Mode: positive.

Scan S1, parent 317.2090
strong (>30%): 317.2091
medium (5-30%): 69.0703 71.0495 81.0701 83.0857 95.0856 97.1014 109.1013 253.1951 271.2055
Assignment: Low-mass fragments fit 109.1013 C8H13+, 97.1014 C7H13+, 95.0856 C7H11+, 83.0857 C6H11+, 81.0701 C6H9+, 71.0495 C4H7O+, 69.0703 C5H9+. Formula: undetermined. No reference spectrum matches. RT 5.3 min.

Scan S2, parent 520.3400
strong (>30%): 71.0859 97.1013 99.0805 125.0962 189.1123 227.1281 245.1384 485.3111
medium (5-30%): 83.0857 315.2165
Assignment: Best ion formula, uncertain: C26H51NO7P+. A better scan would help confirm this. RT 5.2 min.
Assigned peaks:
71.0859 C5H11+
83.0857 C6H11+
97.1013 C7H13+
99.0805 C6H11O+
189.1123 C9H17O4+
227.1281 C12H19O4+

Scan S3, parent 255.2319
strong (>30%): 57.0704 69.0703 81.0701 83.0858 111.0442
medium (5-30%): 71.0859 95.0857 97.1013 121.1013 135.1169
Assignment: The ion is C16H31O2+. Likely class: Fatty Acyls. RT 5.3 min.
Assigned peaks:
57.0704 C4H9+
69.0703 C5H9+
71.0859 C5H11+
81.0701 C6H9+
83.0858 C6H11+
95.0857 C7H11+
97.1013 C7H13+
135.1169 C10H15+

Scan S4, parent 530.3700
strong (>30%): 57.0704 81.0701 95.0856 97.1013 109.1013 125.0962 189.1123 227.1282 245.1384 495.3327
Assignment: Best ion formula, uncertain: C28H52NO8+. Another ion of the same compound would help confirm this. RT 5.3 min.
Assigned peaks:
57.0704 C4H9+
81.0701 C6H9+
95.0856 C7H11+
97.1013 C7H13+
109.1013 C8H13+
189.1123 C9H17O4+
227.1282 C12H19O4+
245.1384 C12H21O5+
495.3327 C28H47O7+

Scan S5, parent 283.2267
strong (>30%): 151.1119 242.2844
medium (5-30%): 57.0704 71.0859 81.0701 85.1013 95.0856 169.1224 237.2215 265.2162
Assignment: The ion is C17H31O3+. RT 5.3 min.
Assigned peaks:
57.0704 C4H9+
71.0859 C5H11+
81.0701 C6H9+
85.1013 C6H13+
95.0856 C7H11+
151.1119 C10H15O+
169.1224 C10H17O2+
237.2215 C16H29O+
265.2162 C17H29O2+

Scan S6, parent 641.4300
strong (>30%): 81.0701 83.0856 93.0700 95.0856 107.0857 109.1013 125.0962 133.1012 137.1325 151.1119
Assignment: Low-mass fragments fit 137.1325 C10H17+, 109.1013 C8H13+, 107.0857 C8H11+, 95.0856 C7H11+, 93.0700 C7H9+, 83.0856 C6H11+, 81.0701 C6H9+. Formula: undetermined. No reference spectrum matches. RT 5.2 min.

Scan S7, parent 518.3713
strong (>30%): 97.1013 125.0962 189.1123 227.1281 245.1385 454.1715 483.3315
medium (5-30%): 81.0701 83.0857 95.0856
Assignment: Best ion formula, uncertain: C27H52NO8+. RT 5.3 min.
Assigned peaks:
81.0701 C6H9+
83.0857 C6H11+
95.0856 C7H11+
97.1013 C7H13+
189.1123 C9H17O4+
227.1281 C12H19O4+
245.1385 C12H21O5+
483.3315 C27H47O7+

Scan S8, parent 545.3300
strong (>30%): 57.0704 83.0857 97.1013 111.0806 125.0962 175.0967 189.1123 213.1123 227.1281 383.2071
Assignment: Best ion formula, uncertain: C28H49O10+. RT 5.3 min.
Assigned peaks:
57.0704 C4H9+
83.0857 C6H11+
97.1013 C7H13+
111.0806 C7H11O+
175.0967 C8H15O4+
189.1123 C9H17O4+
213.1123 C11H17O4+
227.1281 C12H19O4+
383.2071 C20H31O7+

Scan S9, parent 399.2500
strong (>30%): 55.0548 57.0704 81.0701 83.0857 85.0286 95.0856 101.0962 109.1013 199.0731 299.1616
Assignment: Low-mass fragments fit 109.1013 C8H13+, 95.0856 C7H11+, 85.0286 C4H5O2+, 83.0857 C6H11+, 81.0701 C6H9+, 57.0704 C4H9+, 55.0548 C4H7+. Formula: undetermined. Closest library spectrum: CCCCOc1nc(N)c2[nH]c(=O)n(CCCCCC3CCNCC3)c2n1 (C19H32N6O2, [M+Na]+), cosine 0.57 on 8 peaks; too weak to name it. RT 5.3 min.

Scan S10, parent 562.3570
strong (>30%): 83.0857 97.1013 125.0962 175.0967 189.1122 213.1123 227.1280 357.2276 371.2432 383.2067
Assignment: Best ion formula, uncertain: C28H52NO10+. RT 5.3 min.
Assigned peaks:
83.0857 C6H11+
97.1013 C7H13+
175.0967 C8H15O4+
189.1122 C9H17O4+
213.1123 C11H17O4+
227.1280 C12H19O4+
357.2276 C19H33O6+
371.2432 C20H35O6+

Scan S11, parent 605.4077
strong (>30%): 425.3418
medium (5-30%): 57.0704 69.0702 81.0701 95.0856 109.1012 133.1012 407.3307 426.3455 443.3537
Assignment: Best ion formula, uncertain: C35H57O8+. RT 5.3 min.
Assigned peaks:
57.0704 C4H9+
69.0702 C5H9+
81.0701 C6H9+
95.0856 C7H11+
109.1012 C8H13+
407.3307 C29H43O+
425.3418 C29H45O2+
443.3537 C29H47O3+

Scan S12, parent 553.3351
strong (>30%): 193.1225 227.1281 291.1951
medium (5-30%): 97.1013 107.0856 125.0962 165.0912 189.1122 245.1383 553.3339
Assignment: Best ion formula, uncertain: C28H50NaO9+. RT 5.3 min.
Assigned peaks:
97.1013 C7H13+
107.0856 C8H11+
165.0912 C10H13O2+
189.1122 C9H17O4+
193.1225 C12H17O2+
227.1281 C12H19O4+
245.1383 C12H21O5+
291.1951 C18H27O3+
553.3339 precursor

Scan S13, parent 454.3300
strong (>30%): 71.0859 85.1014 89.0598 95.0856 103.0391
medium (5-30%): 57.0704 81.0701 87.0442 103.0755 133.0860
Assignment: Low-mass fragments fit 103.0755 C5H11O2+, 103.0391 C4H7O3+, 95.0856 C7H11+, 89.0598 C4H9O2+, 87.0442 C4H7O2+, 85.1014 C6H13+, 81.0701 C6H9+, 71.0859 C5H11+, 57.0704 C4H9+. Tentative formulas, best first: C24H44N3O5+ (score 0.12, explains 100%). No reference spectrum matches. RT 5.2 min.

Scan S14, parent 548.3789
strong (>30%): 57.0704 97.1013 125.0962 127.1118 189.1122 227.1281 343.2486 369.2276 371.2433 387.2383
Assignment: Best ion formula, uncertain: C28H54NO9+. RT 5.3 min.
Assigned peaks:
57.0704 C4H9+
97.1013 C7H13+
127.1118 C8H15O+
189.1122 C9H17O4+
227.1281 C12H19O4+
343.2486 C19H35O5+
371.2433 C20H35O6+
387.2383 C20H35O7+

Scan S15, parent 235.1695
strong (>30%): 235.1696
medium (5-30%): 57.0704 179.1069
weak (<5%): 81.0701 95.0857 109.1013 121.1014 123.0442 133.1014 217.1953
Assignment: Tentatively 3,5-Ditert-butyl-4-hydroxybenzaldehyde, CC(C)(C)c1cc(C=O)cc(C(C)(C)C)c1O or a related isomer (C15H22O2, [M+H]+). RT 5.2 min.
Structure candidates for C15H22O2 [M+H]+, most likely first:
3,5-Ditert-butyl-4-hydroxybenzaldehyde, CC(C)(C)c1cc(C=O)cc(C(C)(C)C)c1O, p=0.42
3,5-Di-tert-butylsalicylaldehyde, CC(C)(C)c1cc(C=O)c(O)c(C(C)(C)C)c1, p=0.06
none of these, p=0.52
Assigned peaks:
57.0704 C4H9+
81.0701 C6H9+
95.0857 C7H11+
109.1013 C8H13+
123.0442 C7H7O2+
179.1069 C11H15O2+
235.1696 precursor

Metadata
Sample origin: Homo sapiens
Mass spectrometer: Q Exactive
Preparation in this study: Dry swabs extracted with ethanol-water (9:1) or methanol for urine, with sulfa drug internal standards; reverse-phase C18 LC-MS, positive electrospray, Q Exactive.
Extract: ethanol-water (9:1)
Clinical group: healthy
Method: C18 positive ESI, Q Exactive
Material: nasal cavity
Dataset: Amerindians UrbanizationGradient
